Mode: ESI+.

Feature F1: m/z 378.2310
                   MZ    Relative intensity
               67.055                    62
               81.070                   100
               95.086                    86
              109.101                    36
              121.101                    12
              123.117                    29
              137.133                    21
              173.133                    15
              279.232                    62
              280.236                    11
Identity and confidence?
Likely formula C18H32O5S ([M+NH4]+, ion C18H36NO5S+). Confidence 0.81. Observed at 4.0 min.
Annotated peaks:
  279.232 C18H31O2+ (loss of H5NO3S)
  173.133 C13H17+
  137.133 C10H17+
  123.117 C9H15+
  121.101 C9H13+
  109.101 C8H13+
  95.086 C7H11+
  81.070 C6H9+
  67.055 C5H7+

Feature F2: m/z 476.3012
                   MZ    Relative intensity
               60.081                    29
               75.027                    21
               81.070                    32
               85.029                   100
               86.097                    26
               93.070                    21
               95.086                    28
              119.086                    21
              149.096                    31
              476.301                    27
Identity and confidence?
Tentatively the lipid CAR 20:6;O2 (C27H41NO6, [M+H]+). Confidence 0.67. Observed at 4.1 min.
Annotated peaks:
  476.301 precursor
  149.096 C10H13O+
  119.086 C9H11+
  95.086 C7H11+
  93.070 C7H9+
  86.097 C5H12N+
  85.029 C4H5O2+
  81.070 C6H9+
  60.081 C3H10N+

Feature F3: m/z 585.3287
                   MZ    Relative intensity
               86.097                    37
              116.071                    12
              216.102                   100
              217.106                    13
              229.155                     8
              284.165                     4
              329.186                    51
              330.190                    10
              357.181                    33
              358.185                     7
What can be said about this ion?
Candidate ion formulas, none certain: C31H45N4O7+ (score 0.23, explains 98%). Fragments with one fitting formula: 116.071 C5H10NO2+, 86.097 C5H12N+. Possible markers: 86.097 (leucine or isoleucine immonium). Observed at 4.0 min.

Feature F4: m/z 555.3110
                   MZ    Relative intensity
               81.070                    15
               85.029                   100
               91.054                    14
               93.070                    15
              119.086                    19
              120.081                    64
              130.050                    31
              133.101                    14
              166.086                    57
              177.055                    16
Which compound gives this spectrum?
Candidate ion formulas, none certain: C28H47N2O7S+ (score 0.29, explains 100%). Fragments with one fitting formula: 166.086 C9H12NO2+, 133.101 C10H13+, 130.050 C5H8NO3+, 120.081 C8H10N+, 119.086 C9H11+, 93.070 C7H9+, 91.054 C7H7+, 85.029 C4H5O2+, 81.070 C6H9+. Possible markers: 120.081 (phenylalanine immonium). Observed at 4.0 min.

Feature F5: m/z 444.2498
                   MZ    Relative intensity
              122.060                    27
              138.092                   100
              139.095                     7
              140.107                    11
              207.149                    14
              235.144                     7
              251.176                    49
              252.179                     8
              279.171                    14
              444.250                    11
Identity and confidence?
Candidate ion formulas, none certain: C24H34N3O5+ (score 0.67, explains 87%). If right, neutral C24H33N3O5, [M+H]+. Under C24H34N3O5+: peaks explained: 279.171 C15H23N2O3+, 251.176 C14H23N2O2+, 235.144 C13H19N2O2+, 207.149 C12H19N2O+, 140.107 C8H14NO+, 138.092 C8H12NO+, 122.060 C7H8NO+. Observed at 4.0 min.

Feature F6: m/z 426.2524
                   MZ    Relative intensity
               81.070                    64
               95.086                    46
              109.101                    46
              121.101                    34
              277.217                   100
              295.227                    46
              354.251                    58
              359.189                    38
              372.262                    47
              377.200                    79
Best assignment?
Ion formula probably C19H40NO7S+. Confidence 0.76. Observed at 4.0 min.
Annotated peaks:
  377.200 C18H33O6S+ (loss of CH7NO)
  359.189 C18H31O5S+ (loss of CH9NO2)
  295.227 C18H31O3+ (loss of CH9NO4S)
  277.217 C18H29O2+ (loss of CH11NO5S)
  121.101 C9H13+
  109.101 C8H13+
  95.086 C7H11+
  81.070 C6H9+

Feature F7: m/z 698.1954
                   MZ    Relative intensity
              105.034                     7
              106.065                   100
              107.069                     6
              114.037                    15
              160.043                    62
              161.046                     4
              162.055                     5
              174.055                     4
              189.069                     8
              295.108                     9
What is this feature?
Ion formula probably C32H36N5O9S2+. Confidence 0.60. Observed at 4.0 min.
Annotated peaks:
  162.055 C9H8NO2+
  160.043 C6H10NO2S+
  114.037 C5H8NS+
  106.065 C7H8N+
  105.034 C7H5O+

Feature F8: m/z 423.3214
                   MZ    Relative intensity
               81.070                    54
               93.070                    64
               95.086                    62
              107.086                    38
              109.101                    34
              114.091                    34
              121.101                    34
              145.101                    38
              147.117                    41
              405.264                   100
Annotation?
Likely formula C24H42N2O4 ([M+H]+, ion C24H43N2O4+). A better scan would help confirm this. Confidence 0.82. Observed at 4.1 min.
Annotated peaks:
  147.117 C11H15+
  145.101 C11H13+
  121.101 C9H13+
  114.091 C6H12NO+
  109.101 C8H13+
  107.086 C8H11+
  95.086 C7H11+
  93.070 C7H9+
  81.070 C6H9+

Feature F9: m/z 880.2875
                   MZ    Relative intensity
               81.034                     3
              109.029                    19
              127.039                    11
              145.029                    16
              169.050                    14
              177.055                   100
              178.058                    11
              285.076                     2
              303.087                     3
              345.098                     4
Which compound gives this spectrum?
[M+NH4]+ of C40H46O21; a weak lead is COc1cc(C=CC(=O)OCC2OC(COC(C)=O)(OC3OC(COC(C)=O)C(O)C(OC(C)=O)C3OC(C)=O)C(OC(=O)C=Cc3ccc(O)c(OC)c3)C2O)ccc1O or something close to it. Class: Carboxylic acids and derivatives. Confidence 0.53. Observed at 4.0 min.
Annotated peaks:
  177.055 C10H9O3+
  169.050 C8H9O4+
  145.029 C9H5O2+
  127.039 C6H7O3+
  109.029 C6H5O2+
Candidates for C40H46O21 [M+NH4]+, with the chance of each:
  COc1cc(C=CC(=O)OCC2OC(COC(C)=O)(OC3OC(COC(C)=O)C(OC(C)=O)C(O)C3OC(C)=O)C(OC(=O)C=Cc3ccc(O)c(OC)c3)C2O)ccc1O: 0.30
  COc1cc(C=CC(=O)OCC2OC(COC(C)=O)(OC3OC(COC(C)=O)C(O)C(OC(C)=O)C3OC(C)=O)C(OC(=O)C=Cc3ccc(O)c(OC)c3)C2O)ccc1O: 0.19
  COc1cc(C=CC(=O)OCC2OC(COC(C)=O)(OC3OC(COC(C)=O)C(OC(C)=O)C(OC(C)=O)C3O)C(OC(=O)C=Cc3ccc(O)c(OC)c3)C2O)ccc1O: 0.09
  other: 0.42

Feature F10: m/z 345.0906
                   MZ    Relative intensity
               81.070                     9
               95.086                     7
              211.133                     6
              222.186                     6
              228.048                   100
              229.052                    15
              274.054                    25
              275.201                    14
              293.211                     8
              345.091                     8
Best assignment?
Candidate ion formulas, none certain: C11H18N2NaO9+ (score 0.36, explains 67%); C17H17N2O4S+ (score 0.24, explains 67%). Fragments with one fitting formula: 95.086 C7H11+, 81.070 C6H9+. Observed at 4.0 min.

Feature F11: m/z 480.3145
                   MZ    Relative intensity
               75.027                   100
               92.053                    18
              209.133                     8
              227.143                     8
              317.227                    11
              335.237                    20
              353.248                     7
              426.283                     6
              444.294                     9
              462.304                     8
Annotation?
[M+H]+ of C27H45NO4S; a weak lead is CSCCNC(=O)CCC(C)C1CCC2C3C(=O)CC4CC(O)CCC4(C)C3CC(O)C12C or something close to it. Class: Steroids and steroid derivatives. Confidence 0.52. Observed at 4.0 min.
Annotated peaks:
  462.304 C27H44NO3S+ (loss of H2O)
  444.294 C27H42NO2S+ (loss of 2 H2O)
  426.283 C27H40NOS+ (loss of 3 H2O)
  353.248 C24H33O2+ (loss of C3H13NO2S)
  335.237 C24H31O+ (loss of C3H15NO3S)
  317.227 C24H29+ (loss of C3H17NO4S)
  227.143 C16H19O+
  209.133 C16H17+
  92.053 C3H10NS+
  75.027 C3H7S+
Candidates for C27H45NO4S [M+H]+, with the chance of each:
  CSCCNC(=O)CCC(C)C1CCC2C3C(=O)CC4CC(O)CCC4(C)C3CC(O)C12C: 0.32
  other: 0.68

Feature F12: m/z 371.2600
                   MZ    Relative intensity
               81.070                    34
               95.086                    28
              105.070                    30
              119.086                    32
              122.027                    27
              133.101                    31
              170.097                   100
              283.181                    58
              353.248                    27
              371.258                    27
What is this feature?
Fragments with one fitting formula: 170.097 C12H12N+, 133.101 C10H13+, 119.086 C9H11+, 105.070 C8H9+, 95.086 C7H11+, 81.070 C6H9+. Observed at 4.0 min.

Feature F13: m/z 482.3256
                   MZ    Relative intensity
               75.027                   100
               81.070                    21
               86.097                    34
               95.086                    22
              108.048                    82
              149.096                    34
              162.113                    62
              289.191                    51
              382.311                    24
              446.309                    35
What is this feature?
Fragments with one fitting formula: 162.113 C7H16NO3+, 149.096 C10H13O+, 95.086 C7H11+, 86.097 C5H12N+, 81.070 C6H9+. Possible markers: 86.097 (leucine or isoleucine immonium). Observed at 4.1 min.

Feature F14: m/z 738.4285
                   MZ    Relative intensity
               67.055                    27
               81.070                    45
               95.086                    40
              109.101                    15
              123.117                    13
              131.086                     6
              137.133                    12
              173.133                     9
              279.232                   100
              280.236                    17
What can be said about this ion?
Likely formula C18H32O5S ([2M+NH4]+, ion C36H68NO10S2+). Another ion of the same compound would help confirm this. Confidence 0.73. Observed at 4.0 min.
Annotated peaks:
  279.232 C18H31O2+
  173.133 C13H17+
  137.133 C10H17+
  131.086 C10H11+
  123.117 C9H15+
  109.101 C8H13+
  95.086 C7H11+
  81.070 C6H9+
  67.055 C5H7+

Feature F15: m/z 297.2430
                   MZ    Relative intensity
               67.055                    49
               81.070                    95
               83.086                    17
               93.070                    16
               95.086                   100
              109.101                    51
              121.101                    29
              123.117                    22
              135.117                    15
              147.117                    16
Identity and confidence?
Tentatively the lipid FA 18:1;O2 (C18H34O4, [M+H-H2O]+). Confidence 0.55. Observed at 4.0 min.
Annotated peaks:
  147.117 C11H15+ (loss of C7H18O3)
  135.117 C10H15+ (loss of C8H18O3)
  123.117 C9H15+ (loss of C9H18O3)
  121.101 C9H13+ (loss of C9H20O3)
  109.101 C8H13+ (loss of C10H20O3)
  95.086 C7H11+
  93.070 C7H9+
  83.086 C6H11+
  81.070 C6H9+
  67.055 C5H7+

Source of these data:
Source: Mus musculus
MS platform: Q Exactive
Study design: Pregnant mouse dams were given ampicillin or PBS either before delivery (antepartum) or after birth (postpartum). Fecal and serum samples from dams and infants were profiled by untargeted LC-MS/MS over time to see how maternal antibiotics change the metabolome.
Run details: material: feces; method: C18 positive mode DDA Q Exactive
Data set: Maternal Infant Mouse Antibiotics
